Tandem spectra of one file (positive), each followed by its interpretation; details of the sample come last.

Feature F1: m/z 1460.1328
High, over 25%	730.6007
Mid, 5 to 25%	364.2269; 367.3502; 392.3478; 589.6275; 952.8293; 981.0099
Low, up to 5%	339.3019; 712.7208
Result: Ion formula probably C82H161N2O14P2+. Another ion of the same compound would help confirm this. Much of the strong signal is not assigned to this ion. Elutes at 3591 s.

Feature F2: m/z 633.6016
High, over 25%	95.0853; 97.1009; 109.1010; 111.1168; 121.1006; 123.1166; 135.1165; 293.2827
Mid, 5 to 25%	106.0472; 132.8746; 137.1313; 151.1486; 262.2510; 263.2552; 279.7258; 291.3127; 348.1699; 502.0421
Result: By mass alone: 135.1165 C10H15+, 123.1166 C9H15+, 121.1006 C9H13+, 111.1168 C8H15+, 109.1010 C8H13+, 97.1009 C7H13+, 95.0853 C7H11+. Tentative formulas, best first: C39H77N4O2+, score 0.09. Elutes at 3592 s.

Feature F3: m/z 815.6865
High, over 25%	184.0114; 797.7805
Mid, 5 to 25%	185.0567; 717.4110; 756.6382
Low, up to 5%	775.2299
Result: Ion formula probably C47H94N2O6P+. What was isolated is the M+2 isotope of that ion. Elutes at 3594 s.

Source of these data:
Organism: Mus musculus
Instrument: LTQ Orbitrap Velos
Sample: strain: C57BL/6J; treatment: wild-type West Nile virus; time: 4 days; material: brain cortex; extract: MPLEx chloroform/methanol, lipid phase; method: LC-MS/MS lipidomics, positive mode, C18 150 mm
Project: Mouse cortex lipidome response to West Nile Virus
Keywords: omics, lipidomics, WNV
